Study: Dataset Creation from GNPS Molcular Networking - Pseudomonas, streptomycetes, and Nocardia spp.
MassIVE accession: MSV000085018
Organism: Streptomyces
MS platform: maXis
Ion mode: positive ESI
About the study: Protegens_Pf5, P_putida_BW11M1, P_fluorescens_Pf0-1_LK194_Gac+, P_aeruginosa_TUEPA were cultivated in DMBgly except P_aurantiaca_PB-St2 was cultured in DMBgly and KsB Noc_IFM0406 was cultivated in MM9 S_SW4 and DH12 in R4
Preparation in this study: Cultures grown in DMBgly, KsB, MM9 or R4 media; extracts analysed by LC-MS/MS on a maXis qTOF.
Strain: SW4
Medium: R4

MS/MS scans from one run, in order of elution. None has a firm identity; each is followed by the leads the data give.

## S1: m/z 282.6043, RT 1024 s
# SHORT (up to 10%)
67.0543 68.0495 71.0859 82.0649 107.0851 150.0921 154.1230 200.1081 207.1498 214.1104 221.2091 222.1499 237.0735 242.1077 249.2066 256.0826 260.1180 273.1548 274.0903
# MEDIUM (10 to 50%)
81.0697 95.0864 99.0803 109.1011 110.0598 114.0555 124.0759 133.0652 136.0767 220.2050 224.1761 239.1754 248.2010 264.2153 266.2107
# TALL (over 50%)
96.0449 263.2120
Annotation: Fragments with one fitting formula: 82.0649 C5H8N+, 81.0697 C6H9+, 71.0859 C5H11+, 68.0495 C4H6N+, 67.0543 C5H7+.

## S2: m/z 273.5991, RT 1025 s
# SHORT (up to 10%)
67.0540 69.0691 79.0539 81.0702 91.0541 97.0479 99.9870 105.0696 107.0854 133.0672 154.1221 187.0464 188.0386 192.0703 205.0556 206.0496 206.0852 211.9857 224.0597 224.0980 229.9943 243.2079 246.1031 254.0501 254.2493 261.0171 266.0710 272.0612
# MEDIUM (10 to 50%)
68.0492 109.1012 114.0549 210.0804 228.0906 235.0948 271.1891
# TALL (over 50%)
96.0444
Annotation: Fragments with one fitting formula: 68.0492 C4H6N+.

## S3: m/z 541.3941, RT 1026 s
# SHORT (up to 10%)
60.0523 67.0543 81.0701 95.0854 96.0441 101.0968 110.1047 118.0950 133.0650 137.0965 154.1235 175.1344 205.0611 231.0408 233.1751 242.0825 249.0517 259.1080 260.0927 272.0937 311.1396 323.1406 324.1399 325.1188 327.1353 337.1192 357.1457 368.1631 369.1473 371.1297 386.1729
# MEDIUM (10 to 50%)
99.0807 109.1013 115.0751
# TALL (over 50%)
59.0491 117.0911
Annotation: [M+H]+ of C27H56O10, probably PPG (9), CC(O)COC(C)COC(C)COC(C)COC(C)COC(C)COC(C)COC(C)COC(C)CO. Class: Organooxygen compounds.
Annotated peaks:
137.0965 C9H13O+
133.0650 C9H9O+
117.0911 C6H13O2+
115.0751 C6H11O2+
109.1013 C8H13+
101.0968 C6H13O+
99.0807 C6H11O+
95.0854 C7H11+
59.0491 C3H7O+
Ranked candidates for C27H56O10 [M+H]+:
PPG (9), CC(O)COC(C)COC(C)COC(C)COC(C)COC(C)COC(C)COC(C)COC(C)CO (0.86)
not listed (0.14)

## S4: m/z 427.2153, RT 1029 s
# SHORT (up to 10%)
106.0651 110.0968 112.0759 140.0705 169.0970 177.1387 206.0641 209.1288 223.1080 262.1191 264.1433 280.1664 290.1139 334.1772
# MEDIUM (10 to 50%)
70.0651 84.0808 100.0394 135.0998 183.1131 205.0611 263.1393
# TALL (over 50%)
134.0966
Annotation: Fragments with one fitting formula: 140.0705 C7H10NO2+, 134.0966 C9H12N+, 110.0968 C7H12N+, 100.0394 C4H6NO2+, 84.0808 C5H10N+, 70.0651 C4H8N+.

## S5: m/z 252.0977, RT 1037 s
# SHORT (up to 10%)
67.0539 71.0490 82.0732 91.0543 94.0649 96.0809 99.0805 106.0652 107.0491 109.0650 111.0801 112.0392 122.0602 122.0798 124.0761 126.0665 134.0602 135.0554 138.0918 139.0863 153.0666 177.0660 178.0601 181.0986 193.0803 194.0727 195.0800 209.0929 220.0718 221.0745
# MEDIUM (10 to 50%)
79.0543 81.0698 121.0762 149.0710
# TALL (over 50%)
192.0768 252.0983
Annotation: Ion C11H14N3O4+, likely [M+H]+ of C11H13N3O4; structure open.
Annotated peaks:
252.0983 precursor
220.0718 C10H10N3O3+ loss of CH4O
209.0929 C10H13N2O3+ loss of HNCO
192.0768 C9H10N3O2+ loss of C2H4O2
177.0660 C9H9N2O2+ loss of C2H5NO2
153.0666 C7H9N2O2+ loss of C4H5NO2
149.0710 C8H9N2O+ loss of C3H5NO3
135.0554 C7H7N2O+ loss of C4H7NO3
134.0602 C8H8NO+ loss of C3H6N2O3
124.0761 C7H10NO+ loss of C4H4N2O3
122.0602 C7H8NO+ loss of C4H6N2O3
121.0762 C7H9N2+ loss of C4H5NO4
112.0392 C5H6NO2+ loss of C6H8N2O2
109.0650 C7H9O+ loss of C4H5N3O3
107.0491 C7H7O+ loss of C4H7N3O3
106.0652 C7H8N+ loss of C4H6N2O4
99.0805 C6H11O+ loss of C5H3N3O3
94.0649 C6H8N+ loss of C5H6N2O4
91.0543 C7H7+ loss of C4H7N3O4
81.0698 C6H9+ loss of C5H5N3O4
79.0543 C6H7+ loss of C5H7N3O4

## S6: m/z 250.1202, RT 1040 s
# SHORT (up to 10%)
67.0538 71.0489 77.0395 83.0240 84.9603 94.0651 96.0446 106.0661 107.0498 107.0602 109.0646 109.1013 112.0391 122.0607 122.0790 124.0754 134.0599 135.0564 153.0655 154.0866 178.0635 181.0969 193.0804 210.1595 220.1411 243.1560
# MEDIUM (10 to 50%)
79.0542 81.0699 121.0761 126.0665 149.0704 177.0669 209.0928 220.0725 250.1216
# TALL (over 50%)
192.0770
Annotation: The ion is C15H17NNaO+. This ion alone may not settle the call.

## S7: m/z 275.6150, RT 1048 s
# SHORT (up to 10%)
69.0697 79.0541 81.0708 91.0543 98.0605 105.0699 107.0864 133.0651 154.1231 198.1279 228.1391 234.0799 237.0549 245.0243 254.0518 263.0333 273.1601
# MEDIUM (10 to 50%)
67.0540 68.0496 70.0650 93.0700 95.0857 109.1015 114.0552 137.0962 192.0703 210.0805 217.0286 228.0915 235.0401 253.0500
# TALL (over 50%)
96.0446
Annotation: Fragments with one fitting formula: 70.0650 C4H8N+, 69.0697 C5H9+, 68.0496 C4H6N+, 67.0540 C5H7+.

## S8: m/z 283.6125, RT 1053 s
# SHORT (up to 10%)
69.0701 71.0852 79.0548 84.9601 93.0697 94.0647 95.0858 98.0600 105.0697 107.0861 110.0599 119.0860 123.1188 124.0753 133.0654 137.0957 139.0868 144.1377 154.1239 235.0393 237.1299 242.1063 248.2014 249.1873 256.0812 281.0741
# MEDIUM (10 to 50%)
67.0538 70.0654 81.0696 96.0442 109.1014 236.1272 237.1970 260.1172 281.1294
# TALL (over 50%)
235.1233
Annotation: Fragments with one fitting formula: 81.0696 C6H9+, 79.0548 C6H7+, 71.0852 C5H11+, 70.0654 C4H8N+, 69.0701 C5H9+, 67.0538 C5H7+.

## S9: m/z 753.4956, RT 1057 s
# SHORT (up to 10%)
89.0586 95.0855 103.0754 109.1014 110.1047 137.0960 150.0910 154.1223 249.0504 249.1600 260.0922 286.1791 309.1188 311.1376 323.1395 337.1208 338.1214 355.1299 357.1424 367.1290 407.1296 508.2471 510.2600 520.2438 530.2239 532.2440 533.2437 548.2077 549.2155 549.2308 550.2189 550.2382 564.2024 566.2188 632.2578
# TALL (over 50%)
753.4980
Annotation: Fragments with one fitting formula: 137.0960 C9H13O+, 109.1014 C8H13+, 103.0754 C5H11O2+, 95.0855 C7H11+.

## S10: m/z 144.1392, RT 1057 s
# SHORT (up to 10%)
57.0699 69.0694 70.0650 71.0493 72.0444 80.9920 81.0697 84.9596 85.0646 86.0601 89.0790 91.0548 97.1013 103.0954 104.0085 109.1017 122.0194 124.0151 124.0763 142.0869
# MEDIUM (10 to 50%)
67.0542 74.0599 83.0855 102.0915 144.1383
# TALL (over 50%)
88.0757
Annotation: Neutral losses: C3H6 to 102.0915. Fragments with one fitting formula: 102.0915 C5H12NO+, 88.0757 C4H10NO+, 83.0855 C6H11+, 74.0599 C3H8NO+, 71.0493 C4H7O+, 57.0699 C4H9+.

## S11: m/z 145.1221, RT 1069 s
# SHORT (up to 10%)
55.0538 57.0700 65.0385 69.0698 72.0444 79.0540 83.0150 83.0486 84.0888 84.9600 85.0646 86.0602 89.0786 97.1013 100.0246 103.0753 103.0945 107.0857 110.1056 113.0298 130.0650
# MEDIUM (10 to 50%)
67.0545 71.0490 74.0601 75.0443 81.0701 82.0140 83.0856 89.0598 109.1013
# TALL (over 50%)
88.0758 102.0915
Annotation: Ion C8H17O2+, likely [M+H]+ of C8H16O2; structure open. Some main peaks are unassigned, so the spectrum may be mixed.

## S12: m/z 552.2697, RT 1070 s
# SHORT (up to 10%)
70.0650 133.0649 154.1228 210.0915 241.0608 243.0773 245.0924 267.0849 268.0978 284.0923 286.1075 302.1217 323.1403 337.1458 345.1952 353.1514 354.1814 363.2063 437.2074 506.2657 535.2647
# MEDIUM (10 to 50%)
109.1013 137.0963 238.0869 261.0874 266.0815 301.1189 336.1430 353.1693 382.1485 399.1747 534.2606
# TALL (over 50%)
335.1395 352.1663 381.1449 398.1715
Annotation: Ion C30H38N3O7+, likely [M+H]+ of C30H37N3O7; structure open.
Annotated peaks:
534.2606 C30H36N3O6+ loss of H2O
437.2074 C25H29N2O5+ loss of C5H9NO2
398.1715 C21H24N3O5+ loss of C9H14O2
381.1449 C21H21N2O5+ loss of C9H17NO2
363.2063 C23H27N2O2+ loss of C7H11NO5
353.1514 C20H21N2O4+ loss of C10H17NO3
352.1663 C20H22N3O3+
335.1395 C20H19N2O3+
323.1403 C19H19N2O3+
301.1189 C16H17N2O4+
286.1075 C16H16NO4+
284.0923 C16H14NO4+
268.0978 C16H14NO3+
266.0815 C16H12NO3+
261.0874 C13H13N2O4+
243.0773 C13H11N2O3+
238.0869 C15H12NO2+
154.1228 C9H16NO+
137.0963 C9H13O+
109.1013 C8H13+
70.0650 C4H8N+

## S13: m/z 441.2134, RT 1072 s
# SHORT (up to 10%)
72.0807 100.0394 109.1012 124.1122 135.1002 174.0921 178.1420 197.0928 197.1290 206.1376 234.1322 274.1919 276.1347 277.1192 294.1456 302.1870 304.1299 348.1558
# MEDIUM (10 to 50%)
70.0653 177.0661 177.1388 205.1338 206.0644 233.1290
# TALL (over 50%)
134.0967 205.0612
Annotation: Ion C23H29N4O5+, likely [M+H]+ of C23H28N4O5; structure open.
Annotated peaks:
348.1558 C17H22N3O5+ loss of C6H7N
304.1299 C15H18N3O4+ loss of C8H11NO
233.1290 C13H17N2O2+
205.1338 C12H17N2O+
205.0612 C10H9N2O3+
197.0928 C9H13N2O3+
177.1388 C11H17N2+
177.0661 C9H9N2O2+
134.0967 C9H12N+
100.0394 C4H6NO2+
72.0807 C4H10N+
70.0653 C4H8N+

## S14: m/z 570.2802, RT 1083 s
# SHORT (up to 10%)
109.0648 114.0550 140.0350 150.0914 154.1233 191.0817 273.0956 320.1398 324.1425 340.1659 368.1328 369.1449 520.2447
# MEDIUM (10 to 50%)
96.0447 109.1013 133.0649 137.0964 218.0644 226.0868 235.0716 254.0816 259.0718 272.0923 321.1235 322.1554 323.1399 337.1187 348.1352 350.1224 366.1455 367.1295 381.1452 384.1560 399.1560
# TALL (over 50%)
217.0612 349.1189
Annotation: Fragments with one fitting formula: 154.1233 C9H16NO+, 150.0914 C9H12NO+, 140.0350 C6H6NO3+, 137.0964 C9H13O+, 114.0550 C5H8NO2+, 109.1013 C8H13+, 109.0648 C7H9O+, 96.0447 C5H6NO+. Ranked ion formulas (unconfirmed): C26H46NNaO9P+ 0.47; C30H40N3O8+ 0.35.

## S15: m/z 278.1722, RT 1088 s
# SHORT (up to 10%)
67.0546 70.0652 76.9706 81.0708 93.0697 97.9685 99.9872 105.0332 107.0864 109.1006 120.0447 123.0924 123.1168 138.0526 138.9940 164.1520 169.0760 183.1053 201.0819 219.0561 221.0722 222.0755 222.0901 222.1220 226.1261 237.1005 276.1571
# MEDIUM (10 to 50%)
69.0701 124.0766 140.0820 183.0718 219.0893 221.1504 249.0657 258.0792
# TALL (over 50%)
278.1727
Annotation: The ion is C14H25NNaO3+. This ion alone may not settle the call.

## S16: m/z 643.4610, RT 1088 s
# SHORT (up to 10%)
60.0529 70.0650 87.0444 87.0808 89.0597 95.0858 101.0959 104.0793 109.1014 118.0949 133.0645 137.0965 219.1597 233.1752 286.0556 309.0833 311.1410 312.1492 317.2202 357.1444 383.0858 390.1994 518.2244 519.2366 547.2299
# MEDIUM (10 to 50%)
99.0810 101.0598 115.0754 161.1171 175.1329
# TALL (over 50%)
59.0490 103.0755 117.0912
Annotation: Ion C32H67O12+, likely [M+H]+ of C32H66O12; structure open.
Annotated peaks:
233.1752 C12H25O4+
219.1597 C11H23O4+
175.1329 C9H19O3+
161.1171 C8H17O3+
137.0965 C9H13O+
117.0912 C6H13O2+
115.0754 C6H11O2+
109.1014 C8H13+
103.0755 C5H11O2+
101.0959 C6H13O+
101.0598 C5H9O2+
99.0810 C6H11O+
87.0808 C5H11O+
87.0444 C4H7O2+
59.0490 C3H7O+
